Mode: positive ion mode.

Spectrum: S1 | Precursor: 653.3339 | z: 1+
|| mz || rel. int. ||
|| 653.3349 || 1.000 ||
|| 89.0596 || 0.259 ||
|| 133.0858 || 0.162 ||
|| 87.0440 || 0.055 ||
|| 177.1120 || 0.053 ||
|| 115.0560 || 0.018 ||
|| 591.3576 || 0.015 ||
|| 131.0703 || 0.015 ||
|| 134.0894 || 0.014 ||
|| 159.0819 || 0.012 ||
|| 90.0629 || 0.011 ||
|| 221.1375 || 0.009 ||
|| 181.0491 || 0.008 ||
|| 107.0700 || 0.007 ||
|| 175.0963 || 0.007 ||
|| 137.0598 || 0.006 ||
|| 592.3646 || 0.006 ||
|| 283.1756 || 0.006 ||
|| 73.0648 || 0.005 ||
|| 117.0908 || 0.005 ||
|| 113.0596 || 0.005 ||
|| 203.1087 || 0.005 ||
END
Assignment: C28H54NaO15+; most likely C28H54O15 as [M+Na]+. No structure assigned. This ion alone may not settle the call. Confidence 0.90. Elutes at 3.3 min.
Fragment ions: 653.3349 C28H54NaO15+ (precursor); 177.1120 C8H17O4+; 133.0858 C6H13O3+; 131.0703 C6H11O3+; 89.0596 C4H9O2+; 87.0440 C4H7O2+

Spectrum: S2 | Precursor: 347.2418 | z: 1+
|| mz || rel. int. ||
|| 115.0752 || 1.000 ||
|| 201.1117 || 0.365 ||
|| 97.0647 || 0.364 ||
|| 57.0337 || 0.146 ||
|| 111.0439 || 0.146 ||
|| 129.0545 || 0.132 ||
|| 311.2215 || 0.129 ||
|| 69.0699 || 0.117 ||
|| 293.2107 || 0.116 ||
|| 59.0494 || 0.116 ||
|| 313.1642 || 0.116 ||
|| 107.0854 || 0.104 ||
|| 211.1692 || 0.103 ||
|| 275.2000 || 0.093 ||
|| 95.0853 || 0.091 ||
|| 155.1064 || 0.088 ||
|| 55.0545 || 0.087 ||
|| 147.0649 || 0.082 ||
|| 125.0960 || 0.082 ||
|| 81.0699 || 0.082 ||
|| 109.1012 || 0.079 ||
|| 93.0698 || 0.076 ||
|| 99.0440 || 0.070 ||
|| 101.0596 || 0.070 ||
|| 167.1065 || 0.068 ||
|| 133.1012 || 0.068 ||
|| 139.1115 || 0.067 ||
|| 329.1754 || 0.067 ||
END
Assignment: Ion formula probably C18H35O6+. Confidence 0.57. Elutes at 4.2 min.
Possible structures for C18H34O6 [M+H]+ (probability): Phloionic acid, O=C(O)CCCCCCCC(O)C(O)CCCCCCCC(=O)O, p=14%; other, p=86%
Fragment ions: 311.2215 C18H31O4+; 293.2107 C18H29O3+; 275.2000 C18H27O2+; 211.1692 C13H23O2+; 201.1117 C10H17O4+; 167.1065 C10H15O2+; 155.1064 C9H15O2+; 147.0649 C6H11O4+; 139.1115 C9H15O+; 133.1012 C10H13+; 129.0545 C6H9O3+; 125.0960 C8H13O+; 115.0752 C6H11O2+; 111.0439 C6H7O2+; 109.1012 C8H13+; 107.0854 C8H11+; 101.0596 C5H9O2+; 99.0440 C5H7O2+; 97.0647 C6H9O+; 95.0853 C7H11+; 93.0698 C7H9+; 81.0699 C6H9+; 69.0699 C5H9+; 59.0494 C3H7O+; 57.0337 C3H5O+; 55.0545 C4H7+

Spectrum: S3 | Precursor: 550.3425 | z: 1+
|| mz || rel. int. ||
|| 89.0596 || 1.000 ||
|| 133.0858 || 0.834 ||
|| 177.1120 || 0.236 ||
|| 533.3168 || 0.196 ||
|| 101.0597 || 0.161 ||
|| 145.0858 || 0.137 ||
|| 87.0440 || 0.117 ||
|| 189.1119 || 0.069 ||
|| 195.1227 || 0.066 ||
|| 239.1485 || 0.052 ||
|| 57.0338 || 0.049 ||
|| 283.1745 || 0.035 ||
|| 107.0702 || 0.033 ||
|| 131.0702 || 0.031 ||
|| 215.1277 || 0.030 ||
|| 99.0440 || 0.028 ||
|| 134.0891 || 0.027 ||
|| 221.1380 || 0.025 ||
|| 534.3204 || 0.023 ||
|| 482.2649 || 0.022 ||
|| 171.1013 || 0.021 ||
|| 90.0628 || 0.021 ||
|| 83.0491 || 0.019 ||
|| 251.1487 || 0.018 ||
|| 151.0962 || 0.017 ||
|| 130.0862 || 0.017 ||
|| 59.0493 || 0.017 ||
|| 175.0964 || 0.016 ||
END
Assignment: [M+NH4]+ of C23H48O13; a weak lead is OCCOCCOCCOCC(COCCOCCO)(COCCOCCO)COCCOCCO or something close to it. Confidence 0.51. Elutes at 3.0 min.
Fragment ions: 533.3168 C23H49O13+; 239.1485 C10H23O6+; 195.1227 C8H19O5+; 189.1119 C9H17O4+; 177.1120 C8H17O4+; 145.0858 C7H13O3+; 133.0858 C6H13O3+; 101.0597 C5H9O2+; 89.0596 C4H9O2+; 87.0440 C4H7O2+; 57.0338 C3H5O+

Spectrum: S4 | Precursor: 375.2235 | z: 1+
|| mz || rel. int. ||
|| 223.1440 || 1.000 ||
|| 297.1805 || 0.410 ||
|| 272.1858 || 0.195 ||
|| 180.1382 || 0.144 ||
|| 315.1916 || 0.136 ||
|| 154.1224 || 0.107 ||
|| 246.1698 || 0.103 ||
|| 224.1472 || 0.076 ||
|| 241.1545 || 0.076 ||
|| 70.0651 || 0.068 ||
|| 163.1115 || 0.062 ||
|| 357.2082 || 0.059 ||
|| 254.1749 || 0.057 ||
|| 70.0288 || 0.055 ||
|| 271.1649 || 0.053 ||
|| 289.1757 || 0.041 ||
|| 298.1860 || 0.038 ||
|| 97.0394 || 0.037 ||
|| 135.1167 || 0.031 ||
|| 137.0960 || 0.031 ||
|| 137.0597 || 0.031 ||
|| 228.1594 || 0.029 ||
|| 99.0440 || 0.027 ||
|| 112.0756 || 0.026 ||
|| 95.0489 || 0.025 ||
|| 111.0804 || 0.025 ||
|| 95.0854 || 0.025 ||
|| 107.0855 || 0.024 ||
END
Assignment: Tentative formulas, best first: C16H31N4O6+ (score 0.51, explains 93%). Top candidate: [M+H]+ of C16H30N4O6. If C16H31N4O6+: fragments: 315.1916 C15H27N2O5+, 297.1805 C15H25N2O4+, 289.1757 C13H25N2O5+, 272.1858 C14H26NO4+, 271.1649 C13H23N2O4+, 254.1749 C14H24NO3+, 246.1698 C12H24NO4+, 241.1545 C12H21N2O3+, 223.1440 C12H19N2O2+, 180.1382 C11H18NO+, 163.1115 C11H15O+, 154.1224 C9H16NO+, 70.0651 C4H8N+, 70.0288 C3H4NO+. Elutes at 3.1 min.

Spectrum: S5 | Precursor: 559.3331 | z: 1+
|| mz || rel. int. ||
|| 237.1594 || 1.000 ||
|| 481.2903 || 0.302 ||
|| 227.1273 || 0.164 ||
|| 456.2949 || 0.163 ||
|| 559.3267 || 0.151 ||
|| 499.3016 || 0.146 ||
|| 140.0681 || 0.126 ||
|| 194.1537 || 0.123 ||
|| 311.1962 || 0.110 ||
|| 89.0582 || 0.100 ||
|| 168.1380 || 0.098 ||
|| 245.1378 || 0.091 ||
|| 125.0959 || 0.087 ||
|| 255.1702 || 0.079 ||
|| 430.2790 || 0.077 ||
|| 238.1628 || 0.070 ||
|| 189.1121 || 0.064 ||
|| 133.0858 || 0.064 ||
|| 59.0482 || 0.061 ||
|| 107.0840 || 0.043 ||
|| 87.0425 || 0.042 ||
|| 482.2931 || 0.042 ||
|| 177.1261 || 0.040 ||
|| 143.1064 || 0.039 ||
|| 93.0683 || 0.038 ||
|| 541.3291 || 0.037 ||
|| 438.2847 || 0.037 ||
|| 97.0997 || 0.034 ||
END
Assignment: Low-mass fragments fit 168.1380 C10H18NO+, 133.0858 C6H13O3+, 125.0959 C8H13O+. Tentative formulas, best first: C26H47N4O9+ (score 0.47, explains 92%). Elutes at 4.6 min.

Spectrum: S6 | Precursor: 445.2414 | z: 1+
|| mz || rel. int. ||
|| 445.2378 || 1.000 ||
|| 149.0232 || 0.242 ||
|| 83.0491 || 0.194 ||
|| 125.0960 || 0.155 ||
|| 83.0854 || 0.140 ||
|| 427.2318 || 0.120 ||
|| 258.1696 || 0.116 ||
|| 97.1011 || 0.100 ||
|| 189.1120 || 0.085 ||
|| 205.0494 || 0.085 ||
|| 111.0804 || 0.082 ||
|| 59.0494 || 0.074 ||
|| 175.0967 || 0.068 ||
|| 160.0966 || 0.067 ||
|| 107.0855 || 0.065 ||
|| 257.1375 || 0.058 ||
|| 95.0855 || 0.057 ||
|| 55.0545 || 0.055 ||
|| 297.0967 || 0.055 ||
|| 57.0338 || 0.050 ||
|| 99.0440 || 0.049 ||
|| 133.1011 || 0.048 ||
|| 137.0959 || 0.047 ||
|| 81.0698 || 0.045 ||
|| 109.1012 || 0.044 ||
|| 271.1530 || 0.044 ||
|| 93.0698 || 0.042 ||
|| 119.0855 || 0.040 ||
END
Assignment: Losses from the precursor: H2O to 427.2318. Low-mass fragments fit 160.0966 C7H14NO3+, 137.0959 C9H13O+, 133.1011 C10H13+, 125.0960 C8H13O+, 119.0855 C9H11+, 111.0804 C7H11O+, 109.1012 C8H13+, 107.0855 C8H11+, 99.0440 C5H7O2+, 97.1011 C7H13+, 95.0855 C7H11+, 93.0698 C7H9+, 83.0854 C6H11+, 83.0491 C5H7O+, 81.0698 C6H9+, 59.0494 C3H7O+, 57.0338 C3H5O+, 55.0545 C4H7+. Tentative formulas, best first: C21H34N4NaO5+ (score 0.17, explains 100%). Elutes at 4.4 min.

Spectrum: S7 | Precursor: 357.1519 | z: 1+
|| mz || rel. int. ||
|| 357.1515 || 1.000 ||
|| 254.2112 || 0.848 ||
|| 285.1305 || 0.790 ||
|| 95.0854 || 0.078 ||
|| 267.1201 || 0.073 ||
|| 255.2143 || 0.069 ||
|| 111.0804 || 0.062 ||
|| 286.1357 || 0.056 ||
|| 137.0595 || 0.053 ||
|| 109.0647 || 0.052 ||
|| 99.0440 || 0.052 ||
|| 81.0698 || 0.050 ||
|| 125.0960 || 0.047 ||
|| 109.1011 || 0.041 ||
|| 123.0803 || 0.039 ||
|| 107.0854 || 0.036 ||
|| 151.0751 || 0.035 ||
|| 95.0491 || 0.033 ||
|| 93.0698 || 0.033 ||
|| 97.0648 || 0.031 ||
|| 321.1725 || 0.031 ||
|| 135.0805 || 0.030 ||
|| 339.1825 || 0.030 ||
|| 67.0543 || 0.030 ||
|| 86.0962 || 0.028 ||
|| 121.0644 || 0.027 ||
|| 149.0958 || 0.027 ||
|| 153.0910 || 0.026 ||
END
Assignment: Low-mass fragments fit 125.0960 C8H13O+, 111.0804 C7H11O+, 109.0647 C7H9O+, 99.0440 C5H7O2+, 95.0854 C7H11+, 81.0698 C6H9+. Elutes at 3.9 min.

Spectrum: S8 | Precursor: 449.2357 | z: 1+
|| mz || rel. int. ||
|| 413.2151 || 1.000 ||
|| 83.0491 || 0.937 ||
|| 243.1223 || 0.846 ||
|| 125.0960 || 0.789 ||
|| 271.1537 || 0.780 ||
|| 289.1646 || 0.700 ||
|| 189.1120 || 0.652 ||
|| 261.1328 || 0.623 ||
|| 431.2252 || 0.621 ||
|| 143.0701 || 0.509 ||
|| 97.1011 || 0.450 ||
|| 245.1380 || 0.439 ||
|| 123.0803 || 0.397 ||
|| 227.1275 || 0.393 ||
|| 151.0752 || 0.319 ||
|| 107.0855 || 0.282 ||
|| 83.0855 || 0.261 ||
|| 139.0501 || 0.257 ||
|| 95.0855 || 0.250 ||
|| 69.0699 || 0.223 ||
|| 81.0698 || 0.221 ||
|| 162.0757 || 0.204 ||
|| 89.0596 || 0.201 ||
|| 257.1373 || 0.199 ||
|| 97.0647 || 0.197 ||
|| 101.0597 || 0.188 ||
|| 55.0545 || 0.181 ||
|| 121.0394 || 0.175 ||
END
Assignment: Losses from the precursor: H2O to 431.2252, 2 H2O to 413.2151. Tentative formulas, best first: C19H38NaO10+ (score 0.51, explains 90%); C17H33N6O8+ (score 0.22, explains 100%). Top candidate: [M+Na]+ of C19H38O10. If C19H38NaO10+: peaks explained: 431.2252 C19H36NaO9+, 289.1646 C14H25O6+, 261.1328 C12H21O6+, 245.1380 C12H21O5+, 243.1223 C12H19O5+, 227.1275 C12H19O4+, 189.1120 C9H17O4+, 151.0752 C9H11O2+, 143.0701 C7H11O3+, 125.0960 C8H13O+, 123.0803 C8H11O+, 107.0855 C8H11+, 101.0597 C5H9O2+, 97.1011 C7H13+, 97.0647 C6H9O+, 95.0855 C7H11+, 89.0596 C4H9O2+, 83.0855 C6H11+, 83.0491 C5H7O+, 81.0698 C6H9+, 69.0699 C5H9+, 55.0545 C4H7+. Elutes at 4.2 min.

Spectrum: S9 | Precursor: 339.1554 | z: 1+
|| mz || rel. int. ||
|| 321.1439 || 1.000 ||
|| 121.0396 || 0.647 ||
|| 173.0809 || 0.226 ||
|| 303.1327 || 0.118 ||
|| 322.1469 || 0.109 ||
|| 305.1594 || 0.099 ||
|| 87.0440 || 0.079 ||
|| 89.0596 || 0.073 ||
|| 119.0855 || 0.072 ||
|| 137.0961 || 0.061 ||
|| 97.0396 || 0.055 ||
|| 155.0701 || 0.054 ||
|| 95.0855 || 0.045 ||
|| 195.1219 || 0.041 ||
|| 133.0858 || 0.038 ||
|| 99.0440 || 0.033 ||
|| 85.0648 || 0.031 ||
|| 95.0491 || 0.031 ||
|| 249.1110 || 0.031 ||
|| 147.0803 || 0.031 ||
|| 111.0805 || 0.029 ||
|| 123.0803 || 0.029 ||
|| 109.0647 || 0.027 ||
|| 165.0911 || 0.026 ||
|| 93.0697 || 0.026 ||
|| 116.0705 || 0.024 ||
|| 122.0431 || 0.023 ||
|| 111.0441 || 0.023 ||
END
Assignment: Losses from the precursor: H2O to 321.1439. Tentative formulas, best first: C16H23N2O6+ (score 0.80, explains 90%). Top candidate: [M+H]+ of C16H22N2O6. If C16H23N2O6+: fragment formulas: 321.1439 C16H21N2O5+, 303.1327 C16H19N2O4+, 195.1219 C8H19O5+, 173.0809 C8H13O4+, 155.0701 C8H11O3+, 137.0961 C9H13O+, 121.0396 C6H5N2O+, 119.0855 C9H11+, 97.0396 C4H5N2O+, 95.0855 C7H11+, 89.0596 C4H9O2+, 87.0440 C4H7O2+. Elutes at 3.0 min.

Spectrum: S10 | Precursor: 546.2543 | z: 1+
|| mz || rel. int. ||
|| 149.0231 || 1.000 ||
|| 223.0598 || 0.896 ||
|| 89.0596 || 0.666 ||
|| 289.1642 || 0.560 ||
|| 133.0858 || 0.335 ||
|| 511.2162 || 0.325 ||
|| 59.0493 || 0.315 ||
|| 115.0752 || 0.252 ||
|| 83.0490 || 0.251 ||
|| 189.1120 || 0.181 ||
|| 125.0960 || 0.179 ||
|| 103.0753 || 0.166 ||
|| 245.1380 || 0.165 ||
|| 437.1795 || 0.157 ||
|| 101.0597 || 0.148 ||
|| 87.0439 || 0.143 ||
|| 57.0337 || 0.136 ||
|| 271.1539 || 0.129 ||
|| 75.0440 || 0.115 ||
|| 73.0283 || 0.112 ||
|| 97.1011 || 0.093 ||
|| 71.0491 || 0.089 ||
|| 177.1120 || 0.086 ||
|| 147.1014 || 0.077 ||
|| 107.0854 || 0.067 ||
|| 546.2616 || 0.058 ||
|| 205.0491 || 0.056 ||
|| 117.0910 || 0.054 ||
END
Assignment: Ion formula probably C25H40NO12+. Confidence 0.70. Elutes at 4.1 min.
Fragment ions: 511.2162 C25H35O11+; 437.1795 C22H29O9+; 289.1642 C14H25O6+; 271.1539 C14H23O5+; 245.1380 C12H21O5+; 223.0598 C11H11O5+; 205.0491 C11H9O4+; 189.1120 C9H17O4+; 177.1120 C8H17O4+; 149.0231 C8H5O3+; 147.1014 C7H15O3+; 133.0858 C6H13O3+; 125.0960 C8H13O+; 117.0910 C6H13O2+; 115.0752 C6H11O2+; 107.0854 C8H11+; 103.0753 C5H11O2+; 101.0597 C5H9O2+; 97.1011 C7H13+; 89.0596 C4H9O2+; 87.0439 C4H7O2+; 83.0490 C5H7O+; 75.0440 C3H7O2+; 73.0283 C3H5O2+; 71.0491 C4H7O+; 59.0493 C3H7O+; 57.0337 C3H5O+

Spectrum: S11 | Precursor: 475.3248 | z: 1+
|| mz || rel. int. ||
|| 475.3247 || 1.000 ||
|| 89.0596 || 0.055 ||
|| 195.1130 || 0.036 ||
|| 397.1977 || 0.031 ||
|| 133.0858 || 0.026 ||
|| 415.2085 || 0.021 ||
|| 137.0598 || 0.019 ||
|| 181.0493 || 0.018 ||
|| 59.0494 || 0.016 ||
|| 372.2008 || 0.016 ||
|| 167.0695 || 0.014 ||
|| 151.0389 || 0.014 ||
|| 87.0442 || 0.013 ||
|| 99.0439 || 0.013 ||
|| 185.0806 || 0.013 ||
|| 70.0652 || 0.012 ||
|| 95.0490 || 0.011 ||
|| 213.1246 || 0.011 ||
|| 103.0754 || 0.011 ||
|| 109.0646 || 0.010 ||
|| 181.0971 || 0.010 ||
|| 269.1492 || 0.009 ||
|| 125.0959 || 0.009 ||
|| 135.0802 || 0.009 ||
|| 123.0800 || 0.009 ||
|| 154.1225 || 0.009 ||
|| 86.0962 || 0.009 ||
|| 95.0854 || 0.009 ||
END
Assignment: Ion formula probably C24H44N4NaO4+. This ion alone may not settle the call. Confidence 0.81. Elutes at 3.3 min.
Fragment ions: 475.3247 C24H44N4NaO4+ (precursor); 269.1492 C13H21N2O4+; 213.1246 C13H18NaO+; 195.1130 C10H15N2O2+; 185.0806 C9H13O4+; 181.0971 C9H13N2O2+; 181.0493 C9H9O4+; 167.0695 C9H11O3+; 154.1225 C9H16NO+; 151.0389 C8H7O3+; 137.0598 C8H9O2+; 135.0802 C9H11O+; 125.0959 C8H13O+; 123.0800 C8H11O+; 109.0646 C7H9O+; 103.0754 C5H11O2+; 99.0439 C5H7O2+; 95.0854 C7H11+; 95.0490 C6H7O+; 87.0442 C4H7O2+; 86.0962 C5H12N+; 70.0652 C4H8N+; 59.0494 C3H7O+

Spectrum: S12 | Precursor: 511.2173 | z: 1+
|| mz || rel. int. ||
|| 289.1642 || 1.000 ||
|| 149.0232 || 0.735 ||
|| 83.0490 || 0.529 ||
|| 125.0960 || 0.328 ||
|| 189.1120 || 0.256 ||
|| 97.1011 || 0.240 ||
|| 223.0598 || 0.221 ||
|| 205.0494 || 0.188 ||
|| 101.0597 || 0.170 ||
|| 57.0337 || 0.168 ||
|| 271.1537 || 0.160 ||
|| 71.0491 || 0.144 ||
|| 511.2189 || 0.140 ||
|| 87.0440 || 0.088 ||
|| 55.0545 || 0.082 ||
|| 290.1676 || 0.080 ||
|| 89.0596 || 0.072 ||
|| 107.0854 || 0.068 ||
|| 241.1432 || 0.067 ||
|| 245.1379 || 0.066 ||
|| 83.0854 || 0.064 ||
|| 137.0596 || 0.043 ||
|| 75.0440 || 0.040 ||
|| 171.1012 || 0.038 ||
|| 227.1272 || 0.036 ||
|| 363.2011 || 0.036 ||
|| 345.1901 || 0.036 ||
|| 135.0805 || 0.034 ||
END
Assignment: Tentative formulas, best first: C25H35O11+ (score 0.86, explains 97%). If C25H35O11+: fragments: 289.1642 C14H25O6+, 271.1537 C14H23O5+, 245.1379 C12H21O5+, 241.1432 C13H21O4+, 223.0598 C11H11O5+, 205.0494 C11H9O4+, 189.1120 C9H17O4+, 149.0232 C8H5O3+, 137.0596 C8H9O2+, 125.0960 C8H13O+, 107.0854 C8H11+, 101.0597 C5H9O2+, 97.1011 C7H13+, 89.0596 C4H9O2+, 87.0440 C4H7O2+, 83.0854 C6H11+, 83.0490 C5H7O+, 75.0440 C3H7O2+, 71.0491 C4H7O+, 57.0337 C3H5O+, 55.0545 C4H7+. Elutes at 4.1 min.

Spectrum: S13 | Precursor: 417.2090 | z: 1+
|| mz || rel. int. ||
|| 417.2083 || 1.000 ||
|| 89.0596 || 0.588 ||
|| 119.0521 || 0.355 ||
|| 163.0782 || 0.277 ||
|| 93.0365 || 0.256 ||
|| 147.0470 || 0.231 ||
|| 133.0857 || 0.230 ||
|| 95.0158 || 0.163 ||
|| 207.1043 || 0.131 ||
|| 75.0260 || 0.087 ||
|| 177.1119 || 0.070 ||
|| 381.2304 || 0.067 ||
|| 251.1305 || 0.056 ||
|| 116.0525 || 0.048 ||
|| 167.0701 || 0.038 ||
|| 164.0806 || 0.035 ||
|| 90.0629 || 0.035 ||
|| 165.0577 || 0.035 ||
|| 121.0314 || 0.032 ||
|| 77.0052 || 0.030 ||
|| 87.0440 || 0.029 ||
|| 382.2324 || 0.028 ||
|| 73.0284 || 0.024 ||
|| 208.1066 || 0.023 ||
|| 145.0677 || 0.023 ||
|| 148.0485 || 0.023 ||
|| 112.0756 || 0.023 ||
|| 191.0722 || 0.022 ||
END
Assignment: Ion formula probably C18H34NaO9+. This ion alone may not settle the call. Elutes at 3.8 min.

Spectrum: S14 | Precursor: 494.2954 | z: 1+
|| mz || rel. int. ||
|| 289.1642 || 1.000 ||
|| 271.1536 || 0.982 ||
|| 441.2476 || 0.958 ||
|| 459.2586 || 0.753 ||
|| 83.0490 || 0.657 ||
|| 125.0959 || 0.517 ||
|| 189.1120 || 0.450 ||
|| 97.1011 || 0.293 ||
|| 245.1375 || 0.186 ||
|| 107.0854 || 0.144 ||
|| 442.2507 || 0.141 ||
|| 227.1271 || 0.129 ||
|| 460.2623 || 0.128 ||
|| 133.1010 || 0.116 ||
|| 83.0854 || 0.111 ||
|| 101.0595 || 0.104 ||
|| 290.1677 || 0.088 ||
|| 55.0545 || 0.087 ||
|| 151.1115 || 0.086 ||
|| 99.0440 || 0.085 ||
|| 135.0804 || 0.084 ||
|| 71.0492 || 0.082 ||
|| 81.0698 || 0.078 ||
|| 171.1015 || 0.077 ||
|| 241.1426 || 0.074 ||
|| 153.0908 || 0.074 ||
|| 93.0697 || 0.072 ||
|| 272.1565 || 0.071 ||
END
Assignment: Ion formula probably C23H44NO10+. Elutes at 4.6 min.
Fragment ions: 459.2586 C23H39O9+; 441.2476 C23H37O8+; 289.1642 C14H25O6+; 271.1536 C14H23O5+; 245.1375 C12H21O5+; 241.1426 C13H21O4+; 227.1271 C12H19O4+; 189.1120 C9H17O4+; 171.1015 C9H15O3+; 153.0908 C9H13O2+; 151.1115 C10H15O+; 135.0804 C9H11O+; 133.1010 C10H13+; 125.0959 C8H13O+; 107.0854 C8H11+; 101.0595 C5H9O2+; 99.0440 C5H7O2+; 97.1011 C7H13+; 93.0697 C7H9+; 83.0854 C6H11+; 83.0490 C5H7O+; 81.0698 C6H9+; 71.0492 C4H7O+; 55.0545 C4H7+

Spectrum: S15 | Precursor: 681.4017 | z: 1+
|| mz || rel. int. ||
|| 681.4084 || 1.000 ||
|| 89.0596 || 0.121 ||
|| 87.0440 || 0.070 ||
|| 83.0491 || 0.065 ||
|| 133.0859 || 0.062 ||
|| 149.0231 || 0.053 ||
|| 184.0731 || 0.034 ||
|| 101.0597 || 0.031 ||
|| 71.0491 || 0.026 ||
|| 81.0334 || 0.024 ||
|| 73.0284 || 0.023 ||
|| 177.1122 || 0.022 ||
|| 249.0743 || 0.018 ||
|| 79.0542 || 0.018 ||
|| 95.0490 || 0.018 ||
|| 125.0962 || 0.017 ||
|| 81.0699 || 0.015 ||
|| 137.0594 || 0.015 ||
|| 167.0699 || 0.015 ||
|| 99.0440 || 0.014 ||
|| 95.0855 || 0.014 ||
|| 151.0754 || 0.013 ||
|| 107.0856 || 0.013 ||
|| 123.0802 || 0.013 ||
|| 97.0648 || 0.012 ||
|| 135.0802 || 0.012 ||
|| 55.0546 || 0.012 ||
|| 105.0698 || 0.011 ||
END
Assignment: Low-mass fragments fit 151.0754 C9H11O2+, 135.0802 C9H11O+, 133.0859 C6H13O3+, 125.0962 C8H13O+, 123.0802 C8H11O+, 107.0856 C8H11+, 105.0698 C8H9+, 101.0597 C5H9O2+, 99.0440 C5H7O2+, 97.0648 C6H9O+, 95.0855 C7H11+, 95.0490 C6H7O+, 89.0596 C4H9O2+, 87.0440 C4H7O2+, 83.0491 C5H7O+, 81.0699 C6H9+, 81.0334 C5H5O+, 79.0542 C6H7+, 73.0284 C3H5O2+, 71.0491 C4H7O+, 55.0546 C4H7+. Often a marker: 133.0859 (polyethylene glycol unit), 89.0596 (polyethylene glycol unit); isomers are possible. Elutes at 4.6 min.

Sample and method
Source given for the study: built environment
Instrument: Q Exactive
Extract: 50% ethanol
Method: C18 positive ESI Q Exactive Plus
Setting: teaching building
Material: metal surface swab
Surface location: stair_handrail
Title: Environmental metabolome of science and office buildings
Tags: built environment
